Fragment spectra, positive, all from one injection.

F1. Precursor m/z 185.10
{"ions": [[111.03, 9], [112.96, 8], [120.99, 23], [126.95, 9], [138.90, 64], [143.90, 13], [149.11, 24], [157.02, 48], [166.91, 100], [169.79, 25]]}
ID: Tentative composition C13H13O+. The call may need more than this one scan. RT 20.0 min.

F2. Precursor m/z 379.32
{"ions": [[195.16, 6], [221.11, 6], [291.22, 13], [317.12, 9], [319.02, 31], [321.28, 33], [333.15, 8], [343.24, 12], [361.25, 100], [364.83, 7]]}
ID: Tentative composition C24H43O3+. The call may need more than this one scan. RT 21.5 min.

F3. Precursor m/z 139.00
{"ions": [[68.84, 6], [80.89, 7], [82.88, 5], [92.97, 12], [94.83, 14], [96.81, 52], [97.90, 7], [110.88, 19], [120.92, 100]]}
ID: Tentative composition C6H3O4+. The call may need more than this one scan. RT 20.1 min.

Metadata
Organism: Echinacea purpurea
Acquired on: LTQ XL
Material: root extract
Project: Analysis of botanicals and botanical supplements by LC-MS/MS-based molecular networking: approaches for annotating plant metabolites and authentication
Accession: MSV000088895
